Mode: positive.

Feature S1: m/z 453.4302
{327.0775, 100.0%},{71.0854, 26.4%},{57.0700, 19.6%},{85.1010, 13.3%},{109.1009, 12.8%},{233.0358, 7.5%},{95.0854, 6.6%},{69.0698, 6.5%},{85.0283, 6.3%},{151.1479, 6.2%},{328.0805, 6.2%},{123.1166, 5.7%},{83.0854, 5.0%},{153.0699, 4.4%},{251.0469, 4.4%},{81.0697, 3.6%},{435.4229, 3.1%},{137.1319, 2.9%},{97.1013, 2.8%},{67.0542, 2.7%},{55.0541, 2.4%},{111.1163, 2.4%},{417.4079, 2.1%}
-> Tentative composition C29H57O3+. Another ion of the same compound would help confirm this. The spectrum may be mixed. RT = 6.7 min Energy setting: 32.

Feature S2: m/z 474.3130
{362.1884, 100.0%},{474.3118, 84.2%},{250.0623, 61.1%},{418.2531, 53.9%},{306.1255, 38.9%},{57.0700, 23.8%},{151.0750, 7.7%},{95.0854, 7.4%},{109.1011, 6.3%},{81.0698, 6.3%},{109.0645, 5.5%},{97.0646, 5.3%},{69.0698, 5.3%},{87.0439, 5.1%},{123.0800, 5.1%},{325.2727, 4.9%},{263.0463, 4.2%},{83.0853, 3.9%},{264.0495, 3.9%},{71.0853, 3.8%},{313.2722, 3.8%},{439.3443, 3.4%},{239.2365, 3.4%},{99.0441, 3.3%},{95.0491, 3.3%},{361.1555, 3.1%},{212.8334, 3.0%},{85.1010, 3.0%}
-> Tentative composition C28H45NO3P+. Class: Benzene and substituted derivatives. The spectrum may be mixed. RT = 6.7 min Energy setting: 32.
Ranked candidates for C28H44NO3P [M+H]+: CC(C)(C)c1ccc(OP(N)(=O)Oc2ccc(C(C)(C)C)cc2C(C)(C)C)c(C(C)(C)C)c1 (in silico): 18%; not listed: 82%
Peaks: 57.0700 C4H9+; 69.0698 C5H9+; 81.0698 C6H9+; 95.0854 C7H11+; 109.1011 C8H13+; 250.0623 C12H13NO3P+; 306.1255 C16H21NO3P+ (C12H24 lost); 362.1884 C20H29NO3P+ (C8H16 lost); 474.3118 C28H45NO3P+ (precursor)

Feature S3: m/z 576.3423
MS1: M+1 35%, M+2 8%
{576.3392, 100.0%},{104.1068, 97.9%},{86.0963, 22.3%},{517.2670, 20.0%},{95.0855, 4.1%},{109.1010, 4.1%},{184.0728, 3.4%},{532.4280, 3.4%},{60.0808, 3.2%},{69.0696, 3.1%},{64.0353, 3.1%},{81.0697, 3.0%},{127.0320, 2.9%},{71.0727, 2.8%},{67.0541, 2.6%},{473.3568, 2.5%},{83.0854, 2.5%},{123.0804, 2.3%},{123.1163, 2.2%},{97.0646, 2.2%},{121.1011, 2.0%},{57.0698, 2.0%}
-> Tentatively the lipid LPC 19:0 (C27H56NO7P, [M+K]+). Another ion of the same compound would help confirm this. RT = 6.7 min Energy setting: 32.
Peaks: 86.0963 C5H12N+; 95.0855 C7H11+; 104.1068 C5H14NO+; 109.1010 C8H13+; 517.2670 C24H47KO7P+ (C3H9N lost); 576.3392 C27H56KNO7P+ (precursor)

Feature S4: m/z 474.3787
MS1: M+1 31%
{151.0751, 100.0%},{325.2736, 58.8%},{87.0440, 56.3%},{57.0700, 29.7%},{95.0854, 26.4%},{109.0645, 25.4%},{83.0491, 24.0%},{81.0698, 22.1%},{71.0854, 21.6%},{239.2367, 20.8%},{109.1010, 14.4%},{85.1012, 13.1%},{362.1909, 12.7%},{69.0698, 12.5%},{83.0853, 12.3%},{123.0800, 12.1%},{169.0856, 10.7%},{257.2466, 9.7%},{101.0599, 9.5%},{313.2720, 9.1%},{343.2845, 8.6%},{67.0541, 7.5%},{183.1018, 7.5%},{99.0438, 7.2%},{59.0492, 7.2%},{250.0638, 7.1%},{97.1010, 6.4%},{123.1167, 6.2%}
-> C26H52NO6+; most likely C26H48O6 as [M+NH4]+. No structure assigned. RT = 6.7 min Energy setting: 32.
Peaks: 57.0700 C4H9+; 59.0492 C3H7O+; 67.0541 C5H7+; 69.0698 C5H9+; 71.0854 C5H11+; 81.0698 C6H9+; 83.0491 C5H7O+; 83.0853 C6H11+; 85.1012 C6H13+; 87.0440 C4H7O2+; 95.0854 C7H11+; 97.1010 C7H13+; 99.0438 C5H7O2+; 101.0599 C5H9O2+; 109.0645 C7H9O+; 109.1010 C8H13+; 151.0751 C9H11O2+; 169.0856 C9H13O3+; 183.1018 C10H15O3+; 239.2367 C16H31O+; 257.2466 C16H33O2+; 313.2720 C19H37O3+ (C7H15NO3 lost); 325.2736 C20H37O3+ (C6H15NO3 lost); 343.2845 C20H39O4+ (C6H13NO2 lost)

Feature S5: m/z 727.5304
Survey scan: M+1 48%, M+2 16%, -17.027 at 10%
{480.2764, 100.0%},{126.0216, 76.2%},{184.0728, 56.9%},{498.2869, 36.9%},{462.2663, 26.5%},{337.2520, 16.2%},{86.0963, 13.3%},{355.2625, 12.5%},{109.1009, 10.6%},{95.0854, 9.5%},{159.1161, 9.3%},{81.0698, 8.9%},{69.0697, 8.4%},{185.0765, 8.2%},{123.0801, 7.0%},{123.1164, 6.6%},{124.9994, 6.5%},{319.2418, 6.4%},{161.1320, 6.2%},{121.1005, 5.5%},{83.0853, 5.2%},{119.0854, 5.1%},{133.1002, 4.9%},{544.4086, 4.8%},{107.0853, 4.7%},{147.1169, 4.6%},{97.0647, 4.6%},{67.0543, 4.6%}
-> By mass alone: 161.1320 C12H17+, 159.1161 C12H15+, 119.0854 C9H11+, 109.1009 C8H13+, 95.0854 C7H11+, 86.0963 C5H12N+, 83.0853 C6H11+, 81.0698 C6H9+, 69.0697 C5H9+. No formula scored well. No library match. RT = 6.7 min Energy setting: 32.

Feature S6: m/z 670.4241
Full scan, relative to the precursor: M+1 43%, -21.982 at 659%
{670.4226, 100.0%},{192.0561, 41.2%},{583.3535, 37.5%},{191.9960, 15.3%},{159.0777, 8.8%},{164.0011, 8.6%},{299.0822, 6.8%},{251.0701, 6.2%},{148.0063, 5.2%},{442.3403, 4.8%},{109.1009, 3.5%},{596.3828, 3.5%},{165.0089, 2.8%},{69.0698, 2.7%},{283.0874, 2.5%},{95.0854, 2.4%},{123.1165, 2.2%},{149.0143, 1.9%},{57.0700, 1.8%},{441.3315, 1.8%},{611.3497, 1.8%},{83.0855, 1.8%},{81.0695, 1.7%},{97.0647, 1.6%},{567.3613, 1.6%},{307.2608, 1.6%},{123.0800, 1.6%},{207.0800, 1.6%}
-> By mass alone: 109.1009 C8H13+, 95.0854 C7H11+, 69.0698 C5H9+. No formula scored well. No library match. RT = 6.7 min Energy setting: 32.

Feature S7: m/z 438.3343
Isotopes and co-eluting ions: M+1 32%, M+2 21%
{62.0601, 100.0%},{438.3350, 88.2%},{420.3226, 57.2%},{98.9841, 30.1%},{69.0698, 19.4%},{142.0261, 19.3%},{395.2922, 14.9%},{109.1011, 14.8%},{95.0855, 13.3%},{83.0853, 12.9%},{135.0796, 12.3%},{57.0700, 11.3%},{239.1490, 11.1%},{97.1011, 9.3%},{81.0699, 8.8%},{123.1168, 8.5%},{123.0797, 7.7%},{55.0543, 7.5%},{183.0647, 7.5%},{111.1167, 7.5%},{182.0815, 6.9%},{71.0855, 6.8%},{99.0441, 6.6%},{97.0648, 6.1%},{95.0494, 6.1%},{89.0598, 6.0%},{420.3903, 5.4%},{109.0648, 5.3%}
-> Losses from the precursor: H2O to 420.3226. By mass alone: 111.1167 C8H15+, 109.1011 C8H13+, 97.1011 C7H13+, 95.0855 C7H11+, 95.0494 C6H7O+, 89.0598 C4H9O2+, 83.0853 C6H11+, 81.0699 C6H9+, 71.0855 C5H11+, 69.0698 C5H9+, 62.0601 C2H8NO+, 57.0700 C4H9+, 55.0543 C4H7+. Formula candidates: C22H49NO5P+, score 0.37. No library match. RT = 6.8 min Energy setting: 32.

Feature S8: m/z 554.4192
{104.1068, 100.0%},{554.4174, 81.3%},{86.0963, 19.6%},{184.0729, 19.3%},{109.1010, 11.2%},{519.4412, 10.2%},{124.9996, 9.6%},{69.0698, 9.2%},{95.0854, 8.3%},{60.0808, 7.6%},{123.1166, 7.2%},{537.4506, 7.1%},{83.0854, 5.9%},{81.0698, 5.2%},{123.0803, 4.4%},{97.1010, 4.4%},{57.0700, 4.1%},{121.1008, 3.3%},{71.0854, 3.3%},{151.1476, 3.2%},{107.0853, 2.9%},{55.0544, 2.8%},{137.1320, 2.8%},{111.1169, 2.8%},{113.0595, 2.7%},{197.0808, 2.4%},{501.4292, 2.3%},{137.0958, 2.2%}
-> By mass alone: 109.1010 C8H13+, 104.1068 C5H14NO+, 95.0854 C7H11+, 86.0963 C5H12N+, 83.0854 C6H11+, 81.0698 C6H9+, 69.0698 C5H9+, 60.0808 C3H10N+. Possible markers: 104.1068 (choline). Formula candidates: C35H56NO4+, score 0.38; C28H61NO7P+, score 0.30. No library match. The spectrum may be mixed. RT = 6.8 min Energy setting: 32.

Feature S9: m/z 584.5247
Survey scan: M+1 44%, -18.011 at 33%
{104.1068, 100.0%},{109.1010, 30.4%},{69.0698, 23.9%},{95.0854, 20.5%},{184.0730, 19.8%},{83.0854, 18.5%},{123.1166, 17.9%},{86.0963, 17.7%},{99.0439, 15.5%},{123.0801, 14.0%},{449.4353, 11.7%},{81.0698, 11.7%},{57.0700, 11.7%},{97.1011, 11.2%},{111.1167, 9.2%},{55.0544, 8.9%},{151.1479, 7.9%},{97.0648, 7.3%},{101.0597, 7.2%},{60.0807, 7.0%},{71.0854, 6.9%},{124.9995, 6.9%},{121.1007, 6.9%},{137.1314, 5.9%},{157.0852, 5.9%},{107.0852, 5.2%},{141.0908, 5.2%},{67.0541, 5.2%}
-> Formula candidates: C35H70NO5+, score 0.84. Assuming C35H70NO5+: fragment formulas: 449.4353 C30H57O2+, 157.0852 C8H13O3+, 151.1479 C11H19+, 141.0908 C8H13O2+, 137.1314 C10H17+, 111.1167 C8H15+, 109.1010 C8H13+, 107.0852 C8H11+, 101.0597 C5H9O2+, 99.0439 C5H7O2+, 97.1011 C7H13+, 97.0648 C6H9O+, 95.0854 C7H11+, 83.0854 C6H11+, 81.0698 C6H9+, 71.0854 C5H11+, 69.0698 C5H9+, 67.0541 C5H7+, 57.0700 C4H9+, 55.0544 C4H7+. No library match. RT = 6.8 min Energy setting: 32.

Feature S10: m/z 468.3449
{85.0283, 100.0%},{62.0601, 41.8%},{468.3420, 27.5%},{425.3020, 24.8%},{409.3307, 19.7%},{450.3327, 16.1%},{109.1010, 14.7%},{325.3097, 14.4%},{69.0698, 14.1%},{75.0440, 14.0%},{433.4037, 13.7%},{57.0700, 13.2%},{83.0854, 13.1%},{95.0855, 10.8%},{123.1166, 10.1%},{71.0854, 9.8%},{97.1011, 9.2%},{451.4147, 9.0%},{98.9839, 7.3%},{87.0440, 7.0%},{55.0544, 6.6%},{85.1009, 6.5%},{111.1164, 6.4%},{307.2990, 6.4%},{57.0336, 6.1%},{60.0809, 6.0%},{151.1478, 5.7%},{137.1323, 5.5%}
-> Probably LPE O-18:0, C23H50NO6P, as [M+H]+. The spectrum may be mixed. RT = 6.8 min Energy setting: 32.
Peaks: 55.0544 C4H7+; 57.0336 C3H5O+; 57.0700 C4H9+; 60.0809 C3H10N+; 62.0601 C2H8NO+; 69.0698 C5H9+; 71.0854 C5H11+; 75.0440 C3H7O2+; 83.0854 C6H11+; 85.0283 C4H5O2+; 85.1009 C6H13+; 87.0440 C4H7O2+; 95.0855 C7H11+; 97.1011 C7H13+; 98.9839 H4O4P+; 109.1010 C8H13+; 111.1164 C8H15+; 137.1323 C10H17+; 151.1478 C11H19+; 307.2990 C21H39O+ (C2H12NO5P lost); 325.3097 C21H41O2+ (C2H10NO4P lost); 425.3020 C21H46O6P+ (C2H5N lost); 450.3327 C23H49NO5P+ (H2O lost); 468.3420 C23H51NO6P+ (precursor)

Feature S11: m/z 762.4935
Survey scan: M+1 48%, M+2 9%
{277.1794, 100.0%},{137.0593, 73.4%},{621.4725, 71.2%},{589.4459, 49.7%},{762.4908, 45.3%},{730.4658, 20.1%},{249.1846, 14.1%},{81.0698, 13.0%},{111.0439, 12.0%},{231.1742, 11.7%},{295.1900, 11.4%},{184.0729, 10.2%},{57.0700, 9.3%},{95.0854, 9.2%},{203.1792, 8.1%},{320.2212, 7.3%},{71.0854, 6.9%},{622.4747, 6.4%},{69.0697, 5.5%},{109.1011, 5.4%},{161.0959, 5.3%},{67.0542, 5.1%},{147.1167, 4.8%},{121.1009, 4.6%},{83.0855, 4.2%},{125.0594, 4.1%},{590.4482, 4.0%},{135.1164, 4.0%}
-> Losses from the precursor: CH4O to 730.4658, C2H8NO4P to 621.4725. By mass alone: 109.1011 C8H13+, 95.0854 C7H11+, 81.0698 C6H9+, 71.0854 C5H11+, 69.0697 C5H9+, 67.0542 C5H7+, 57.0700 C4H9+. No formula scored well. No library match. RT = 6.8 min Energy setting: 32.

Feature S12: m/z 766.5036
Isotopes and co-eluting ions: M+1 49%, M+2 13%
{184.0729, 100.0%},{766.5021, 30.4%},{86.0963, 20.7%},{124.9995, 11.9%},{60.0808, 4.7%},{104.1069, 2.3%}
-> Tentatively the lipid PC 34:6;O (C42H72NO9P, [M+H]+). RT = 6.8 min Energy setting: 32.
Peaks: 60.0808 C3H10N+; 86.0963 C5H12N+; 124.9995 C2H6O4P+; 184.0729 C5H15NO4P+; 766.5021 C42H73NO9P+ (precursor)

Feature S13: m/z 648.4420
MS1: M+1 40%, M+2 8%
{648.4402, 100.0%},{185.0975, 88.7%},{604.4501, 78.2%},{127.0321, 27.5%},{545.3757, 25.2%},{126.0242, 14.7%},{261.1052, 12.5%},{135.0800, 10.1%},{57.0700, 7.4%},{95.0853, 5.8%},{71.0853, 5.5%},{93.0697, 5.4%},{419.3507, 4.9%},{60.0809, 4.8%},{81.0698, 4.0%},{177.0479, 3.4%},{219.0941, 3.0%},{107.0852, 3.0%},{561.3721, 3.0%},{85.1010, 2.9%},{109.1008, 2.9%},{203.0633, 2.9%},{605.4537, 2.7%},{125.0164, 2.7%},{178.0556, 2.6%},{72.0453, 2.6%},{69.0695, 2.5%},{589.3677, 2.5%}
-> Losses from the precursor: CO2 to 604.4501. By mass alone: 95.0853 C7H11+, 93.0697 C7H9+, 71.0853 C5H11+, 60.0809 C3H10N+, 57.0700 C4H9+. No formula scored well. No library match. RT = 6.8 min Energy setting: 32.

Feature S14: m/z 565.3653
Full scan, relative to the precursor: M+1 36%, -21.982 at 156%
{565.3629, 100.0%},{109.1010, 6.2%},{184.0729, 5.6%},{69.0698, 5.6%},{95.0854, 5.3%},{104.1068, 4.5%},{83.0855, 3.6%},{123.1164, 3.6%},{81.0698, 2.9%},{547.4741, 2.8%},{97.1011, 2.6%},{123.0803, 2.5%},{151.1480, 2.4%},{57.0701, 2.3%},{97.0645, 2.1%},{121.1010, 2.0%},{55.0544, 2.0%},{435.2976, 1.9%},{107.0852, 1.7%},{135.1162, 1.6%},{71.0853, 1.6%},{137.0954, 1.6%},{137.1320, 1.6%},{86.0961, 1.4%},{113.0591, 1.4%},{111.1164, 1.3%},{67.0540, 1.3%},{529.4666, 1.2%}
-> By mass alone: 151.1480 C11H19+, 137.1320 C10H17+, 135.1162 C10H15+, 111.1164 C8H15+, 109.1010 C8H13+, 107.0852 C8H11+, 104.1068 C5H14NO+, 97.1011 C7H13+, 95.0854 C7H11+, 86.0961 C5H12N+, 83.0855 C6H11+, 81.0698 C6H9+, 71.0853 C5H11+, 69.0698 C5H9+, 67.0540 C5H7+, 57.0701 C4H9+, 55.0544 C4H7+. Possible markers: 104.1068 (choline). No formula scored well. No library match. RT = 6.8 min Energy setting: 32.

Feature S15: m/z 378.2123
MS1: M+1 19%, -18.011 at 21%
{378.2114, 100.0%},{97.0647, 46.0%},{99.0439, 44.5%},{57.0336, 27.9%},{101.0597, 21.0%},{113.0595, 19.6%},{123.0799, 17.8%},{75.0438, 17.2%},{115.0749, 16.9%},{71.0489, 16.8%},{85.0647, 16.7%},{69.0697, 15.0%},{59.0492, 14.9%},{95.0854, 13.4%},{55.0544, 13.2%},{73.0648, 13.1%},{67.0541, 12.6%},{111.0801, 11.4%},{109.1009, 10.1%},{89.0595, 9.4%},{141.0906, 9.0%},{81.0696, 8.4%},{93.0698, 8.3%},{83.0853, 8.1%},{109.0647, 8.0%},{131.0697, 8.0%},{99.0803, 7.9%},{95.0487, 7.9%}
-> C17H32NO8+; most likely C17H28O8 as [M+NH4]+. No structure assigned. This scan alone may not settle the call. RT = 6.8 min Energy setting: 32.
Ranked candidates for C17H28O8 [M+NH4]+: C(OCC(COCC1CO1)(COCC1CO1)COCC1CO1)C1CO1: 16%; not listed: 84%
Peaks: 55.0544 C4H7+; 57.0336 C3H5O+; 59.0492 C3H7O+; 67.0541 C5H7+; 69.0697 C5H9+; 71.0489 C4H7O+; 73.0648 C4H9O+; 75.0438 C3H7O2+; 81.0696 C6H9+; 83.0853 C6H11+; 85.0647 C5H9O+; 89.0595 C4H9O2+; 93.0698 C7H9+; 95.0487 C6H7O+; 95.0854 C7H11+; 97.0647 C6H9O+; 99.0439 C5H7O2+; 99.0803 C6H11O+; 101.0597 C5H9O2+; 109.0647 C7H9O+; 109.1009 C8H13+; 111.0801 C7H11O+; 113.0595 C6H9O2+; 115.0749 C6H11O2+; 131.0697 C6H11O3+; 141.0906 C8H13O2+; 378.2114 C17H32NO8+ (precursor)

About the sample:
Organism or sample type: Mus musculus
MS platform: Thermo Q Exactive HF hybrid Orbitrap
Sample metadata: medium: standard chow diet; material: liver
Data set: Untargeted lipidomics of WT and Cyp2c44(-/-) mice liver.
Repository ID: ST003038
